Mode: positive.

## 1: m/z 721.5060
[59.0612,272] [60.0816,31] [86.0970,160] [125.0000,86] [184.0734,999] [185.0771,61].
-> By mass alone: 86.0970 C5H12N+, 59.0612 C2H7N2+. RT = 568 s

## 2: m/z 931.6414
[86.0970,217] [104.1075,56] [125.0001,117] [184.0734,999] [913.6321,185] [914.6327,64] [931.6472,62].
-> Mass differences fit H2O to 913.6321. By mass alone: 104.1075 C5H14NO+, 86.0970 C5H12N+. RT = 568 s

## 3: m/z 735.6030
[59.0612,999](C2H7N2+) [74.0971,264](C4H12N+) [184.0736,123] [351.2507,40].
-> A weak lead: PC O-32:1, C40H80NO7P, [M+NH4]+. Another ion of the same compound would help confirm this. Confidence 0.62. RT = 568 s

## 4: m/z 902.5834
[67.0549,59](C5H7+) [71.0736,44] [71.0864,56](C5H11+) [79.0549,42](C6H7+) [81.0707,94](C6H9+) [86.0970,393](C5H12N+) [93.0704,54](C7H9+) [95.0860,93](C7H11+) [121.1012,32] [146.9818,728](C2H5NaO4P+) [184.0733,159] [629.5497,66] [651.5309,271] [652.5345,97] [682.6152,33] [775.5228,135] [834.5978,999] [835.6005,322].
-> Best ion formula, uncertain: C49H86NNaO10P+. Another ion of the same compound would help confirm this. Confidence 0.68. RT = 569 s

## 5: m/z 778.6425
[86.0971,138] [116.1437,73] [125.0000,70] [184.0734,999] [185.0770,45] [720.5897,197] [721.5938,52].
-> By mass alone: 116.1437 C7H18N+, 86.0971 C5H12N+. RT = 570 s

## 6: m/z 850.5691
[59.0612,313] [60.0818,32] [67.0550,44](C5H7+) [69.0705,28] [71.0736,143] [79.0550,28] [81.0705,55](C6H9+) [86.0971,629](C5H12N+) [88.1129,35](C5H14N+) [91.9294,26] [93.0702,31] [95.0858,31] [97.1015,26] [125.0000,97] [146.9824,41] [162.9558,474](C2H5KO4P+) [184.0734,826] [185.0780,26] [198.0886,29] [317.2304,27] [327.2197,31] [763.4728,26] [791.4977,378](C43H77KO8P+ (loss of C3H9N)) [792.5016,119] [815.3932,28] [837.1578,39] [850.5705,999](C46H86KNO8P+ precursor).
-> Probably PC 38:3, C46H86NO8P, as [M+K]+. Another ion of the same compound would help confirm this. Confidence 0.77. RT = 570 s

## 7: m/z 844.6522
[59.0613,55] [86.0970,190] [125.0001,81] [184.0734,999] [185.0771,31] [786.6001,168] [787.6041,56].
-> By mass alone: 86.0970 C5H12N+, 59.0613 C2H7N2+. RT = 572 s

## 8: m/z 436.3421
[57.0707,83](C4H9+) [71.0863,180](C5H11+) [149.0234,999](C8H5O3+) [150.0269,47] [167.0338,159](C8H7O4+) [279.1590,51](C16H23O4+).
-> C26H46NO4+; most likely C26H42O4 as [M+NH4]+. No structure assigned. Confidence 0.93. RT = 573 s.
Structure candidates for C26H42O4 [M+NH4]+, most likely first: 0.11 Dinonyl phthalate, CCCCCCCCCOC(=O)c1ccccc1C(=O)OCCCCCCCCC; 0.05 Octyl decyl phthalate, CCCCCCCCCCOC(=O)c1ccccc1C(=O)OCCCCCCCC; 0.04 1-O-heptyl 2-O-undecyl benzene-1,2-dicarboxylate, CCCCCCCCCCCOC(=O)c1ccccc1C(=O)OCCCCCCC; 0.03 bis(2-ethylheptyl) benzene-1,2-dicarboxylate, CCCCCC(CC)COC(=O)c1ccccc1C(=O)OCC(CC)CCCCC; 0.77 something else

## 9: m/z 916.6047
[86.0970,198](C5H12N+) [104.1074,35] [125.0000,99](C2H6O4P+) [146.9819,39] [184.0735,999] [185.0774,33] [834.6042,39] [858.5538,276] [859.5607,64].
-> Best ion formula, uncertain: C52H87NO10P+. Confidence 0.65. RT = 574 s

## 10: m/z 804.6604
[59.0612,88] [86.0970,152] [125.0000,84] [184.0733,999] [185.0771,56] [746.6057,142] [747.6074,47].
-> By mass alone: 86.0970 C5H12N+, 59.0612 C2H7N2+. RT = 575 s

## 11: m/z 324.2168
[149.0234,999](C8H5O3+) [150.0272,49] [205.0857,186].
-> Tentatively 2-O-(3-methylbutyl) 1-O-pentyl benzene-1,2-dicarboxylate, CCCCCOC(=O)c1ccccc1C(=O)OCCC(C)C or a related isomer (C18H26O4, [M+NH4]+). Likely class: Benzene and substituted derivatives. Confidence 0.51. RT = 575 s

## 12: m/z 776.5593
[60.0815,37] [67.0550,109](C5H7+) [69.0705,35] [79.0549,112](C6H7+) [81.0706,99](C6H9+) [86.0970,182](C5H12N+) [91.0548,116](C7H7+) [93.0705,102](C7H9+) [95.0859,76](C7H11+) [105.0703,57](C8H9+) [107.0861,46](C8H11+) [117.0702,30] [119.0862,58](C9H11+) [125.0000,114](C2H6O4P+) [131.0857,45](C10H11+) [184.0734,999] [185.0772,159] [186.0778,34] [294.3165,69](C20H40N+) [385.2737,403] [386.2769,60] [392.2920,210](C20H43NO4P+).
-> Best ion formula, uncertain: C45H79NO7P+. Confidence 0.85. RT = 576 s

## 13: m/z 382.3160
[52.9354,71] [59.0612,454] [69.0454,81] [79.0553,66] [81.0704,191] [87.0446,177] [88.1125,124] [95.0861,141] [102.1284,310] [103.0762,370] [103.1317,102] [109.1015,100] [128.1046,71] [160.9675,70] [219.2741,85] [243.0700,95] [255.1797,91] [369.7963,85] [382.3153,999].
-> By mass alone: 109.1015 C8H13+, 102.1284 C6H16N+, 95.0861 C7H11+, 88.1125 C5H14N+, 87.0446 C4H7O2+, 81.0704 C6H9+, 79.0553 C6H7+, 69.0454 C3H5N2+, 59.0612 C2H7N2+. Ranked ion formulas (unconfirmed): C20H40N5O2+ 0.08. RT = 579 s

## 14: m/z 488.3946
[57.0707,473](C4H9+) [59.0611,35] [67.0551,52](C5H7+) [74.0972,65] [109.1014,87](C8H13+) [127.1120,387](C8H15O+) [327.2531,999](C19H35O4+) [328.2568,135].
-> Best ion formula, uncertain: C27H54NO6+. RT = 580 s

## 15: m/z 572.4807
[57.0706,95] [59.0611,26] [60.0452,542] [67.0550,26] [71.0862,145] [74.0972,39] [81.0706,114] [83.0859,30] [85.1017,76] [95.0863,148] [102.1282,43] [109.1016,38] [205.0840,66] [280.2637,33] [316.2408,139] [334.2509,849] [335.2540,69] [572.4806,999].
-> By mass alone: 102.1282 C6H16N+, 95.0863 C7H11+, 85.1017 C6H13+, 81.0706 C6H9+, 71.0862 C5H11+, 60.0452 C2H6NO+, 57.0706 C4H9+. Ranked ion formulas (unconfirmed): C33H67NO4P+ 0.18. RT = 580 s

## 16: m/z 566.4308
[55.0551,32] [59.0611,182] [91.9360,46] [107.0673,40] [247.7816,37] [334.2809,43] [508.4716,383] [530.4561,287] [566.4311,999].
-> Mass differences fit HCl to 530.4561. By mass alone: 59.0611 C2H7N2+, 55.0551 C4H7+. RT = 581 s

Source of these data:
Species: Homo sapiens
Preparation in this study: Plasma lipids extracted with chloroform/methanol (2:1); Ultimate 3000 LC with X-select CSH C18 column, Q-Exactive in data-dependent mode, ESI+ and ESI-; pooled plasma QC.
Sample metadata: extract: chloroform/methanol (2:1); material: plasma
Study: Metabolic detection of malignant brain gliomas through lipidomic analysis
